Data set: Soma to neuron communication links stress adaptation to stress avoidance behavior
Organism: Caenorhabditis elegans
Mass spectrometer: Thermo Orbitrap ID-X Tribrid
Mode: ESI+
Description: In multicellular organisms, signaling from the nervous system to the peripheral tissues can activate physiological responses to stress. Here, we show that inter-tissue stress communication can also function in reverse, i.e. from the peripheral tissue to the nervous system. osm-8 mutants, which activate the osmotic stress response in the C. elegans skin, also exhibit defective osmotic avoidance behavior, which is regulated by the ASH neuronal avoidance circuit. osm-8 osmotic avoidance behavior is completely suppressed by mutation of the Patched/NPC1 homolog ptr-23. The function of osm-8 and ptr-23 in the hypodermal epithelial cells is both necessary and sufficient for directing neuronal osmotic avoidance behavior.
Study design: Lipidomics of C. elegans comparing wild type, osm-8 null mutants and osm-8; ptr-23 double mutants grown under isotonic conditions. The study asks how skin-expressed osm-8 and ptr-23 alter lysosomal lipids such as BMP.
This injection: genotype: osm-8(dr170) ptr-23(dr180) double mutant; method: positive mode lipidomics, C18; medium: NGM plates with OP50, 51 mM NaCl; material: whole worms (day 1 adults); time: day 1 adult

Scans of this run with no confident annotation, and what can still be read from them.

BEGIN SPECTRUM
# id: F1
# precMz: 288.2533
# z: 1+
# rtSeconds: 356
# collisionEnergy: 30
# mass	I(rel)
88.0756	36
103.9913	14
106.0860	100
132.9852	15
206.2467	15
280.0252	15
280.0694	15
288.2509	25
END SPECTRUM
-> [M+H]+ of C16H33NO3; a weak lead is Lauryl diethanolamide, CCCCCCCCCCCC(=O)N(CCO)CCO or something close to it. The spectrum may be mixed.
Candidates for C16H33NO3 [M+H]+, with the chance of each: Lauryl diethanolamide, CCCCCCCCCCCC(=O)N(CCO)CCO: 0.56; something else: 0.44

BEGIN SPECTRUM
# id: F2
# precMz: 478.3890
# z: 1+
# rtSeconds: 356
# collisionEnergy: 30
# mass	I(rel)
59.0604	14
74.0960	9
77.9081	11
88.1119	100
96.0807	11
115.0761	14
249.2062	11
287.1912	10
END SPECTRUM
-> Ion formula probably C29H52NO4+. The spectrum may be mixed.

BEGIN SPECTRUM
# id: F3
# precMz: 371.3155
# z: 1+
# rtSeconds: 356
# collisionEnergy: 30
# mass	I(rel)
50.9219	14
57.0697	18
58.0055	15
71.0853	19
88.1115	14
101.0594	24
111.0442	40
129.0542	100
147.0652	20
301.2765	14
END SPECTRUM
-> Assigned ions: 147.0652 C6H11O4+, 129.0542 C6H9O3+, 111.0442 C6H7O2+, 101.0594 C5H9O2+, 71.0853 C5H11+, 57.0697 C4H9+. [M+H]+ of C22H42O4, probably Di(2-ethylhexyl) adipate, CCCCC(CC)COC(=O)CCCCC(=O)OCC(CC)CCCC. Class: Fatty Acyls.
Candidates for C22H42O4 [M+H]+, with the chance of each: Di(2-ethylhexyl) adipate, CCCCC(CC)COC(=O)CCCCC(=O)OCC(CC)CCCC: 0.86; something else: 0.14

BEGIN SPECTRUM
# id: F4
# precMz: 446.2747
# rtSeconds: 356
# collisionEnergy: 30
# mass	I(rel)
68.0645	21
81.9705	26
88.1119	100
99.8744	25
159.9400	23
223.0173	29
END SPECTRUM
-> By mass alone: 88.1119 C5H14N+. Tentative formulas, best first: C22H40NO8+ (score 0.22, explains 44%). The spectrum may be mixed.

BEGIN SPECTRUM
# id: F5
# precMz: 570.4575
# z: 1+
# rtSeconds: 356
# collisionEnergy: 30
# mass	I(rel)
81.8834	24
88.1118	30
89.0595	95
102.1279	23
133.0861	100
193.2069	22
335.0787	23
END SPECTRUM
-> The ion is C29H64NO9+. Class: Organooxygen compounds. This scan alone may not settle the call.

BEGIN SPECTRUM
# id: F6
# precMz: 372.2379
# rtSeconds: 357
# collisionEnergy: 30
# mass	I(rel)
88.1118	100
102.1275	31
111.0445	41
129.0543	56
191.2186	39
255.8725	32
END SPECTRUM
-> Ion formula probably C19H34NO6+. This scan alone may not settle the call. The spectrum may be mixed.

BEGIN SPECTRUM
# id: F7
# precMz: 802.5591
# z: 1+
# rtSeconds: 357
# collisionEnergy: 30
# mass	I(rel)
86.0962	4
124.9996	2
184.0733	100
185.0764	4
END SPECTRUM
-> Ion formula probably C43H81NO10P+.

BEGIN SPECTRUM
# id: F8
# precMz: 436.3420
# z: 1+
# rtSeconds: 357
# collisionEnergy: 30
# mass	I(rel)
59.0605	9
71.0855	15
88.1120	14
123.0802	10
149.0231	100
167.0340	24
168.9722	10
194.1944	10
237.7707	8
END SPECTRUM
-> Main product ions: 167.0340 C8H7O4+, 149.0231 C8H5O3+, 123.0802 C8H11O+, 71.0855 C5H11+. C26H46NO4+; most likely C26H42O4 as [M+NH4]+. No structure assigned. Class: Benzene and substituted derivatives.
Candidates for C26H42O4 [M+NH4]+, with the chance of each: Dinonyl phthalate, CCCCCCCCCOC(=O)c1ccccc1C(=O)OCCCCCCCCC: 0.11; Octyl decyl phthalate, CCCCCCCCCCOC(=O)c1ccccc1C(=O)OCCCCCCCC: 0.05; 1-O-heptyl 2-O-undecyl benzene-1,2-dicarboxylate, CCCCCCCCCCCOC(=O)c1ccccc1C(=O)OCCCCCCC: 0.04; bis(2-ethylheptyl) benzene-1,2-dicarboxylate, CCCCCC(CC)COC(=O)c1ccccc1C(=O)OCC(CC)CCCCC: 0.03; something else: 0.77

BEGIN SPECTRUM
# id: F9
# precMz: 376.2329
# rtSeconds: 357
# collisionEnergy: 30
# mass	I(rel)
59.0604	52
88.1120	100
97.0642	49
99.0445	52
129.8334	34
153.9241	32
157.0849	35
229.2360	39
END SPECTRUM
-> Ion formula probably C18H34NO7+. This scan alone may not settle the call.

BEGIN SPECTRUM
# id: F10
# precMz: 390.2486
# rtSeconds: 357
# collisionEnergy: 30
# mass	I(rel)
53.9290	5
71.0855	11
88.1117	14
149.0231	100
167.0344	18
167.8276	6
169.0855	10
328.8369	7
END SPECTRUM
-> Ion formula probably C19H36NO7+. This ion alone may not settle the call.

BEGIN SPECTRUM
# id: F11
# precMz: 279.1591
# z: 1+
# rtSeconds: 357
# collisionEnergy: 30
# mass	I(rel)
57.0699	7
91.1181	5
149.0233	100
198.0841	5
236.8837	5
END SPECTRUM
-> Assigned ions: 149.0233 C8H5O3+, 57.0699 C4H9+. C16H23O4+; most likely C16H22O4 as [M+H]+. No structure assigned. Class: Benzene and substituted derivatives.
Candidates for C16H22O4 [M+H]+, with the chance of each: Dibutyl phthalate, CCCCOC(=O)c1ccccc1C(=O)OCCCC: 0.29; Diisobutyl phthalate, CC(C)COC(=O)c1ccccc1C(=O)OCC(C)C: 0.22; MEHP, CCCCC(CC)COC(=O)c1ccccc1C(=O)O: 0.06; Octyl hydrogen phthalate, CCCCCCCCOC(=O)c1ccccc1C(=O)O: 0.05; something else: 0.38

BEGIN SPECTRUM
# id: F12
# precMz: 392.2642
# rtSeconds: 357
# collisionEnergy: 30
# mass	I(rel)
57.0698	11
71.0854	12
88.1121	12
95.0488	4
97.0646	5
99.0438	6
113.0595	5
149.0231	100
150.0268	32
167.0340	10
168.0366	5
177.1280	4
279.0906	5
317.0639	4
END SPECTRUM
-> Ion formula probably C19H38NO7+. This ion alone may not settle the call. The spectrum may be mixed.

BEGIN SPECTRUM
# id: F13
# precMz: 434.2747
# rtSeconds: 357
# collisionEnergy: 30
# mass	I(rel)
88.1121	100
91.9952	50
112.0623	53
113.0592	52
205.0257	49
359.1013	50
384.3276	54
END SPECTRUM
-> Ion formula probably C21H40NO8+. This scan alone may not settle the call. Much of the strong signal is not assigned to this ion. The spectrum may be mixed.

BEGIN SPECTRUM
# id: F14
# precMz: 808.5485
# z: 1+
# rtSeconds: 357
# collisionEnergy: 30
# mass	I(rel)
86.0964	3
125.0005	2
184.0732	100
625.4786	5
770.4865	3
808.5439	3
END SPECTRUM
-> Ion formula probably C45H79NO9P+.

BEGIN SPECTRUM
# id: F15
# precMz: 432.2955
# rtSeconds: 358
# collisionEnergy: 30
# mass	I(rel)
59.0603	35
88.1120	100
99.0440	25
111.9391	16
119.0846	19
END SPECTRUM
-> Ion formula probably C22H42NO7+. This scan alone may not settle the call. The spectrum may be mixed.

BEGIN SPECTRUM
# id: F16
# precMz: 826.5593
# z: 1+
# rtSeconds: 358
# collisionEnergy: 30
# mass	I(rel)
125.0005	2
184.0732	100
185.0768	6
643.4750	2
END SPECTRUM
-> Ion formula probably C45H81NO10P+. Class: Glycerophospholipids.
Candidates for C45H80NO10P [M+H]+, with the chance of each: CCCCCCCCCCCCCCCCC(=O)OCC(COP(=O)([O-])OCC[N+](C)(C)C)OC(=O)CCCC=CCC1C=CC(=O)C1C=CC(O)CCCCC: 0.13; CCCCCCCCCCCCCCCCC(=O)OC(COC(=O)CCCC=CCC1C=CC(=O)C1C=CC(O)CCCCC)COP(=O)([O-])OCC[N+](C)(C)C: 0.07; something else: 0.80

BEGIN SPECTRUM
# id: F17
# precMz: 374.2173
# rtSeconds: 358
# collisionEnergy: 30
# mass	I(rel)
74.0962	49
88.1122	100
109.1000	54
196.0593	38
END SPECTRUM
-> Ion formula probably C18H32NO7+. This scan alone may not settle the call. The spectrum may be mixed.

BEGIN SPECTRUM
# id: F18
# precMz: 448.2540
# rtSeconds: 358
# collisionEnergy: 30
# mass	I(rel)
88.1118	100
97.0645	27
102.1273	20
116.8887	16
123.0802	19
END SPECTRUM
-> Ion formula probably C21H38NO9+. This scan alone may not settle the call. The spectrum may be mixed.

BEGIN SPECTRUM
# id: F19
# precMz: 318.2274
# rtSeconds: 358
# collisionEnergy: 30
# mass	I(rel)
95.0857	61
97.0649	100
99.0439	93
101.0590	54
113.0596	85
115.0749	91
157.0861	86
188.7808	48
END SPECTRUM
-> Fragment formulas: 157.0861 C8H13O3+, 115.0749 C6H11O2+, 113.0596 C6H9O2+, 99.0439 C5H7O2+, 97.0649 C6H9O+, 95.0857 C7H11+. Ion formula probably C16H32NO5+. The spectrum may be mixed.
